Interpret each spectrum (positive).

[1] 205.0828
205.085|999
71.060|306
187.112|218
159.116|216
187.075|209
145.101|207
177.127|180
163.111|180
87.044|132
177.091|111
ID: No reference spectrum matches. Formula: undetermined. Low-mass fragments fit 87.044 C4H7O2+, 71.060 C3H7N2+. Retention time: 790 s.

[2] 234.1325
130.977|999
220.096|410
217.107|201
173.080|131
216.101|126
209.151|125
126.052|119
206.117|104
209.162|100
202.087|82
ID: Ion formula probably C10H20NO5+. A better scan would help confirm this. Retention time: 791 s.

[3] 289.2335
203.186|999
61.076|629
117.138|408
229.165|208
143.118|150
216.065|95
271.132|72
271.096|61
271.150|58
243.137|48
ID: Ion formula probably C12H29N6O2+. Retention time: 791 s.
Chance of each structure for C12H28N6O2 [M+H]+: 0.42 CN(C)NC(=O)NCCCCCCNC(=O)NN(C)C | 0.20 NCCNC(=O)NCCCCCCNC(=O)NCCN | 0.38 something else
Peak formulas, by exact mass: 61.076 C2H9N2+ | 117.138 C6H17N2+ | 143.118 C7H15N2O+ | 203.186 C9H23N4O+ (C3H6N2O lost) | 229.165 C10H21N4O2+ (C2H8N2 lost)

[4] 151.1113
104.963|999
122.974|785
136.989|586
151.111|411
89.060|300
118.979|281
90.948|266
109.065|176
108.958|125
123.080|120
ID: Ion formula probably C10H15O+. Much of the strong signal is not assigned to this ion. Retention time: 791 s.

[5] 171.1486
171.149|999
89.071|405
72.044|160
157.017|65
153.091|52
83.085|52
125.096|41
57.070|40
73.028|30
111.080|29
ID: Tentatively 3-Cyclohexyl-1,1-dimethylurea, CN(C)C(=O)NC1CCCCC1 or a related isomer (C9H18N2O, [M+H]+). Retention time: 792 s.
Chance of each structure for C9H18N2O [M+H]+: 0.29 3-Cyclohexyl-1,1-dimethylurea, CN(C)C(=O)NC1CCCCC1 | 0.71 something else
Peak formulas, by exact mass: 57.070 C4H9+ | 72.044 C3H6NO+ (C6H13N lost) | 83.085 C6H11+ (C3H8N2O lost) | 89.071 C3H9N2O+ (C6H10 lost) | 111.080 C7H11O+ (C2H8N2 lost) | 125.096 C8H13O+ (CH6N2 lost) | 171.149 C9H19N2O+ (precursor)

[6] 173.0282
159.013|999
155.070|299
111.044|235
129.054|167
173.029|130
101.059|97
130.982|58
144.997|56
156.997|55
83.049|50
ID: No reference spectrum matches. Formula: undetermined. Low-mass fragments fit 111.044 C6H7O2+, 83.049 C5H7O+. Retention time: 793 s.

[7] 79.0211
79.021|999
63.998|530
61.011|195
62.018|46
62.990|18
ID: Best structure, with high confidence: Dimethyl sulfoxide, C[S+](C)[O-] (C2H6OS, [M+H]+). Retention time: 795 s.
Chance of each structure for C2H6OS [M+H]+: 0.90 Dimethyl sulfoxide, C[S+](C)[O-] | 0.10 something else
Peak formulas, by exact mass: 61.011 C2H5S+ (H2O lost) | 79.021 C2H7OS+ (precursor)

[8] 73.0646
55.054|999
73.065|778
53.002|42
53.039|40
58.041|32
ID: C4H9O+; most likely C4H8O as [M+H]+. No structure assigned. Likely class: Organooxygen compounds. Retention time: 795 s.
Chance of each structure for C4H8O [M+H]+: 0.47 Butanone, CCC(C)=O | 0.11 2-methylpropanal, CC(C)C=O | 0.42 something else
Peak formulas, by exact mass: 55.054 C4H7+ (H2O lost) | 73.065 C4H9O+ (precursor)

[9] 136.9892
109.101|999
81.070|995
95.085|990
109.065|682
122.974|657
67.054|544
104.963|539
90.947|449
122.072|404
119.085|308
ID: Reads as iron adduct ion (FeC2H9O3+). A better scan would help confirm this. Retention time: 795 s.

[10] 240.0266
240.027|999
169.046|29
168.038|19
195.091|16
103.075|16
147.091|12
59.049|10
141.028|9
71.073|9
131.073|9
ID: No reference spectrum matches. Formula: undetermined. Low-mass fragments fit 103.075 C5H11O2+, 59.049 C3H7O+. Retention time: 796 s.

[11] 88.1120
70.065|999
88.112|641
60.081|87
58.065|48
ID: Ion formula C5H14N+; adduct and structure open. Retention time: 797 s.

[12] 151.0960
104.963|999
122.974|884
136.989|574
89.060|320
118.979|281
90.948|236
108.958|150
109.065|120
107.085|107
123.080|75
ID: C6H15O4+; most likely C6H14O4 as [M+H]+. No structure assigned. Much of the strong signal is not assigned to this ion. Retention time: 798 s.

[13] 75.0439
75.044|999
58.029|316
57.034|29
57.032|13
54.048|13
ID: C3H7O2+; most likely C3H6O2 as [M+H]+. No structure assigned. Retention time: 798 s.

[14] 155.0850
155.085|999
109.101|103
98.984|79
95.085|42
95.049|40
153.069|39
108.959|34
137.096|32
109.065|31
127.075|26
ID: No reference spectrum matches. Formula: undetermined. Retention time: 799 s.

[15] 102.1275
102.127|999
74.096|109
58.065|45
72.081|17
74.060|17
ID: [M+H]+ of C6H15N, probably Triethylamine, CCN(CC)CC. Likely class: Organonitrogen compounds. Retention time: 800 s.
Chance of each structure for C6H15N [M+H]+: 0.77 Triethylamine, CCN(CC)CC | 0.23 something else
Peak formulas, by exact mass: 58.065 C3H8N+ (C3H8 lost) | 72.081 C4H10N+ (C2H6 lost) | 74.096 C4H12N+ (C2H4 lost) | 102.127 C6H16N+ (precursor)

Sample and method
Acquired on: Q Exactive HF
Sample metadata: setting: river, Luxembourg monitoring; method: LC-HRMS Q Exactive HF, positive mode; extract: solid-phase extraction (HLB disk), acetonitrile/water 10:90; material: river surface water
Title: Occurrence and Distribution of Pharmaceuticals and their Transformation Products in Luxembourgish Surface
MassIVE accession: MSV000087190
